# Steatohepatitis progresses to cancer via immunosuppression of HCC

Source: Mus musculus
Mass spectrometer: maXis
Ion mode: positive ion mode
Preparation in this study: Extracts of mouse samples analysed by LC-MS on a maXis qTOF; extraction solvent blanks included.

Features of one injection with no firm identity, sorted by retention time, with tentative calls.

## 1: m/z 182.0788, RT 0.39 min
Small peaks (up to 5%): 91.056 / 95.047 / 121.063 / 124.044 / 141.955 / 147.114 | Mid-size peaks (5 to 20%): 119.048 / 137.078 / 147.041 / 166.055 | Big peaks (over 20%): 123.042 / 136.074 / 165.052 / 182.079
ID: Precursor loses NH3 to 165.052, CH2O2 to 136.074. Formula candidates: C7H13NNaO3+ (69% of fragment height). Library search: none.

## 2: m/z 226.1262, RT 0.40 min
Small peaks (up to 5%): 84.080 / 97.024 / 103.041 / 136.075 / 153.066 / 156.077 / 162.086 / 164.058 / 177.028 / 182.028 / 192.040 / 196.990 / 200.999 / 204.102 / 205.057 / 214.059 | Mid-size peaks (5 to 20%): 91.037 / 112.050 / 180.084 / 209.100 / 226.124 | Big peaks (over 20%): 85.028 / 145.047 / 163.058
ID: Ion formula probably C8H20NO6+. This scan alone may not settle the call. Some main peaks are unassigned, so the spectrum may be mixed.

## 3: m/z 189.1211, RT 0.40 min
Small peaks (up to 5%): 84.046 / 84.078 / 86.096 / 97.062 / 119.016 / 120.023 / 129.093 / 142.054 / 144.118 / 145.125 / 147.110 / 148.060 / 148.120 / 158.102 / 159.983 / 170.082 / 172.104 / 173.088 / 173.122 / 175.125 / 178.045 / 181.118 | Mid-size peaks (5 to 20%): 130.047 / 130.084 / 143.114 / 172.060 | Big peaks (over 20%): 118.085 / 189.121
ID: Likely formula C8H16N2O3 ([M+H]+, ion C8H17N2O3+). This scan alone may not settle the call.
Candidates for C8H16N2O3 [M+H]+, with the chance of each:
- Ala-Val, CC(N)C(=O)NC(C(=O)O)C(C)C (12%)
- 2-(3-aminopropanoylamino)-3-methylbutanoic acid, CC(C)C(NC(=O)CCN)C(=O)O (10%)
- N-alpha-acetyllysine, CC(=O)NC(CCCCN)C(=O)O (3%)
- not listed (75%)
Peak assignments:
- 86.096 C5H12N+
- 118.085 C5H12NO2+
- 189.121 C8H17N2O3+ precursor

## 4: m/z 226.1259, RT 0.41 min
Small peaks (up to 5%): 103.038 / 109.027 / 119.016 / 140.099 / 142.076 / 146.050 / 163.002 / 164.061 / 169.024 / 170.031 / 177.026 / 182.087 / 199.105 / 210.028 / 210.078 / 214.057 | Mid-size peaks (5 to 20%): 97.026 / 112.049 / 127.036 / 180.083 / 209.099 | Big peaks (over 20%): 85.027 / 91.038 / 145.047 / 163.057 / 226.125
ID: Ion formula probably C8H20NO6+. This scan alone may not settle the call. Some main peaks are unassigned, so the spectrum may be mixed.

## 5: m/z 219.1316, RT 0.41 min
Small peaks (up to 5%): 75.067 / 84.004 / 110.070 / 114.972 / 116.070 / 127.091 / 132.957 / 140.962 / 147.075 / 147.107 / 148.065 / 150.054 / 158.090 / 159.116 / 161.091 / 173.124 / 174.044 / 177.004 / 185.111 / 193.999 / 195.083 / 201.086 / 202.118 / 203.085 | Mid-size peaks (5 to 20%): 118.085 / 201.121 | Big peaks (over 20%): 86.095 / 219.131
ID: Precursor loses H2O to 201.121. Fragments with one fitting formula: 161.091 C6H13N2O3+, 118.085 C5H12NO2+, 116.070 C5H10NO2+. No formula scored well. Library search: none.

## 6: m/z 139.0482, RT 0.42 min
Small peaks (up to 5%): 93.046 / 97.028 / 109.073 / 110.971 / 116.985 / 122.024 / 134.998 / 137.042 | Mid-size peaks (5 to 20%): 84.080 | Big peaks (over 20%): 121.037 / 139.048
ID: Precursor loses H2O to 121.037. Formula candidates: C4H8N2NaO2+ (33% of fragment height). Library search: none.

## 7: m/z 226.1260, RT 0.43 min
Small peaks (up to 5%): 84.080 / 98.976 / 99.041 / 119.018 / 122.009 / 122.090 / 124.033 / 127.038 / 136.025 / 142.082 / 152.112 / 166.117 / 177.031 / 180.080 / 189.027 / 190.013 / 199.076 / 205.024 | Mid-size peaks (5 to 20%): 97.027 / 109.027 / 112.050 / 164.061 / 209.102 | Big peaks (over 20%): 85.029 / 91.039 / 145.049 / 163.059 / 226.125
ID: [M+NH4]+ of C8H16O6; a weak lead is Eleutheroside C, CCOC1OC(CO)C(O)C(O)C1O or something close to it.
Candidates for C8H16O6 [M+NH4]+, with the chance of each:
- Eleutheroside C, CCOC1OC(CO)C(O)C(O)C1O (65%)
- Ethyl alpha-fructofuranoside, CCOC1(CO)OC(CO)C(O)C1O (6%)
- not listed (29%)
Peak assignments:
- 85.029 C4H5O2+
- 91.039 C3H7O3+
- 97.027 C5H5O2+
- 109.027 C6H5O2+
- 127.038 C6H7O3+
- 145.049 C6H9O4+
- 163.059 C6H11O5+
- 209.102 C8H17O6+

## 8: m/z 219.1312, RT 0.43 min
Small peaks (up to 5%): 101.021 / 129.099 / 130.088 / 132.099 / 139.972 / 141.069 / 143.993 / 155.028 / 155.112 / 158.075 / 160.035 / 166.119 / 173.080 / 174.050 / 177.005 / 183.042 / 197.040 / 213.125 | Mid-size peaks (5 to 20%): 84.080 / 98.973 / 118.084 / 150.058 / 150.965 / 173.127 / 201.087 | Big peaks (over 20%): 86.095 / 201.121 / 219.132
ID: Precursor loses H2O to 201.121. Fragments with one fitting formula: 86.095 C5H12N+, 84.080 C5H10N+. Possible markers: 86.095 (leucine or isoleucine immonium), 84.080 (lysine or pipecolate immonium). No formula scored well. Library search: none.

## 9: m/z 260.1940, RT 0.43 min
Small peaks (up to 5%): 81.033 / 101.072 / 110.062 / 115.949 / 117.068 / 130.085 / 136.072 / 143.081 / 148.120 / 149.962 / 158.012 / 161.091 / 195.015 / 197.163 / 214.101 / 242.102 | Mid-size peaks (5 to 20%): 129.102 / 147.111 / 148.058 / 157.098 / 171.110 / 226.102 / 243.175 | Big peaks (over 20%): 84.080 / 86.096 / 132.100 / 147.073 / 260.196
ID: Likely formula C12H25N3O3 ([M+H]+, ion C12H26N3O3+). This scan alone may not settle the call.
Peak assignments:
- 81.033 C5H5O+
- 84.080 C5H10N+
- 86.096 C5H12N+
- 101.072 C4H9N2O+
- 117.068 C9H9+
- 129.102 C6H13N2O+
- 130.085 C6H12NO2+
- 132.100 C6H14NO2+
- 136.072 C3H10N3O3+
- 143.081 C6H11N2O2+
- 157.098 C7H13N2O2+
- 161.091 C6H13N2O3+
- 197.163 C11H21N2O+
- 260.196 C12H26N3O3+ precursor

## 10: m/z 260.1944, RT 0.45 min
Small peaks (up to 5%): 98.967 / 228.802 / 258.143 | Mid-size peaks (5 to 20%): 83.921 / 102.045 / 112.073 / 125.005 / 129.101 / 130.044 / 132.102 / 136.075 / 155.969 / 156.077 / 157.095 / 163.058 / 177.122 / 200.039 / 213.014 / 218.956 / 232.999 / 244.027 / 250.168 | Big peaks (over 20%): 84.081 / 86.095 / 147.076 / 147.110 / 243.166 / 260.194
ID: Ion formula probably C12H26N3O3+. This scan alone may not settle the call.

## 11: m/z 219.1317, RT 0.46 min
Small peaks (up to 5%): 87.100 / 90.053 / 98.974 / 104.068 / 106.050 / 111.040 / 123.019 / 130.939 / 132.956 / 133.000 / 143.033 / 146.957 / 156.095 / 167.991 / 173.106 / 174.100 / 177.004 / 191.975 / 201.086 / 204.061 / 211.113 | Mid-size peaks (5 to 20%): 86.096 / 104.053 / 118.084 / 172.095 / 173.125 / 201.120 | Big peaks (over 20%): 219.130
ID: Precursor loses H2O to 201.120, CH2O2 to 173.125. Fragments with one fitting formula: 106.050 C3H8NO3+, 90.053 C3H8NO2+, 86.096 C5H12N+. Possible markers: 86.096 (leucine or isoleucine immonium). No formula scored well. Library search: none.

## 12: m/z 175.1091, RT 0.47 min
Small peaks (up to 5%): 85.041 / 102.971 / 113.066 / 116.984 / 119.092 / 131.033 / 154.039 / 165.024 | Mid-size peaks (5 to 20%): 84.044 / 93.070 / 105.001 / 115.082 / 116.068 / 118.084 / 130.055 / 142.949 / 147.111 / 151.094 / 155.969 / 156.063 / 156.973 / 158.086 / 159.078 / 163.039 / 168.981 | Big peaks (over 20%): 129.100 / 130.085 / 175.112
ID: Fragments with one fitting formula: 93.070 C7H9+, 85.041 C3H5N2O+. No formula scored well. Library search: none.

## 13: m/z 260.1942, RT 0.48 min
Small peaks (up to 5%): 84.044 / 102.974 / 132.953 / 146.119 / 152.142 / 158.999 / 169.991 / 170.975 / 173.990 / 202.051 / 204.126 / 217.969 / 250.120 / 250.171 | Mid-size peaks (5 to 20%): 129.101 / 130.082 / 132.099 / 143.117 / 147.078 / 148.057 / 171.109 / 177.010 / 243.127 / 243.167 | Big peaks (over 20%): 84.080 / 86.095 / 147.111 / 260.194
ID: [M+H]+ of C12H25N3O3; a weak lead is H-Lys-Leu-OH, CC(C)CC(NC(=O)C(N)CCCCN)C(=O)O or something close to it. Class: Carboxylic acids and derivatives. This scan alone may not settle the call.
Peak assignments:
- 84.044 C4H6NO+
- 84.080 C5H10N+
- 86.095 C5H12N+
- 129.101 C6H13N2O+
- 143.117 C7H15N2O+
- 146.119 C7H16NO2+
- 147.078 C5H11N2O3+
- 147.111 C6H15N2O2+
- 152.142 C10H18N+
- 243.167 C12H23N2O3+
- 260.194 C12H26N3O3+ precursor

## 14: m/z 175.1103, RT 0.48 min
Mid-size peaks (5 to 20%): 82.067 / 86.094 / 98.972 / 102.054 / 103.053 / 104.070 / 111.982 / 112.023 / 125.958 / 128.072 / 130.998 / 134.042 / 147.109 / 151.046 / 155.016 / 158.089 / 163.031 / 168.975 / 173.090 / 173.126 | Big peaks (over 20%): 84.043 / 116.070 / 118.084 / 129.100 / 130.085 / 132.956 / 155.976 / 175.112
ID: No formula scored well. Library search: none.

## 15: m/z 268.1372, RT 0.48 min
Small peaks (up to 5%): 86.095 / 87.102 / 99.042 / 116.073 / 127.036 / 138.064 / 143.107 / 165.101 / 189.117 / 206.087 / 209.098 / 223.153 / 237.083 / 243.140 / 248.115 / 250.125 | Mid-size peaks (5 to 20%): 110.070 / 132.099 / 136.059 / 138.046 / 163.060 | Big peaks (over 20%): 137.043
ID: Ion formula probably C10H22NO7+. Another ion of the same compound would help confirm this.
Peak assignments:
- 136.059 C4H10NO4+
- 137.043 C4H9O5+
- 163.060 C6H11O5+

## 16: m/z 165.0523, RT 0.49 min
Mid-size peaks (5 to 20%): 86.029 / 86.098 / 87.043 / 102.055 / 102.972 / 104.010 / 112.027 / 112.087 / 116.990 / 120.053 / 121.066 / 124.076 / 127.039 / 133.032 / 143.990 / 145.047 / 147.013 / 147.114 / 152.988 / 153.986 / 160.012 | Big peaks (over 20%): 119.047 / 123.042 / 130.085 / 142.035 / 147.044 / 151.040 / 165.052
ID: Precursor loses C2H2O to 123.042, CH2O2 to 119.047. Fragments with one fitting formula: 102.055 C4H8NO2+, 87.043 C4H7O2+. No formula scored well. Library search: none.

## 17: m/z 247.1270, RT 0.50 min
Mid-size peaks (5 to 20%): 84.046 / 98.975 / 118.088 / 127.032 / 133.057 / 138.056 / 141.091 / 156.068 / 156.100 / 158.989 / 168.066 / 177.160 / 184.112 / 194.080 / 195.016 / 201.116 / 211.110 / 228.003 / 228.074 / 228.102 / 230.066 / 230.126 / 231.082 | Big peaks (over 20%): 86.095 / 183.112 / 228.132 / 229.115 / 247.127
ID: Ion formula C10H19N2O5+; adduct and structure open. This scan alone may not settle the call.

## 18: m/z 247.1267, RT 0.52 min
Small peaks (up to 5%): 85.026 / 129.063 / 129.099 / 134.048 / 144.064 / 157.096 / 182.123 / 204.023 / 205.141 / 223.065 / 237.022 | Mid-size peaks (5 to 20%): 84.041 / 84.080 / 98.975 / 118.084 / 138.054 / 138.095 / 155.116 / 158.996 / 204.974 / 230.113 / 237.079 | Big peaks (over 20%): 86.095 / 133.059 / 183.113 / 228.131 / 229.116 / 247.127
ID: [M+H]+ of C10H18N2O5; a weak lead is H-glu-val-oh, CC(C)C(NC(=O)C(N)CCC(=O)O)C(=O)O or something close to it. Class: Carboxylic acids and derivatives.
Candidates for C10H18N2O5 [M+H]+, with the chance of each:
- H-glu-val-oh, CC(C)C(NC(=O)C(N)CCC(=O)O)C(=O)O (52%)
- gamma-glutamylvaline, CC(C)C(NC(=O)CCC(N)C(=O)O)C(=O)O (4%)
- not listed (44%)
Peak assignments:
- 84.080 C5H10N+
- 86.095 C5H12N+
- 133.059 C4H9N2O3+
- 138.054 C7H8NO2+
- 144.064 C6H10NO3+
- 157.096 C7H13N2O2+
- 183.113 C9H15N2O2+
- 229.116 C10H17N2O4+
- 247.127 C10H19N2O5+ precursor

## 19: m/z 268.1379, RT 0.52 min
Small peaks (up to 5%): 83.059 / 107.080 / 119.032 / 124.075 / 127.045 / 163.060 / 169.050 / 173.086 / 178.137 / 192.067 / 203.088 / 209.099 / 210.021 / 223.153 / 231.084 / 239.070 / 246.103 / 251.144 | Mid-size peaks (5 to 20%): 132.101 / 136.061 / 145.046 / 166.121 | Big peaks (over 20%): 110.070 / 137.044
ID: Ion formula probably C11H18N5O3+. This scan alone may not settle the call. Some main peaks are unassigned, so the spectrum may be mixed.
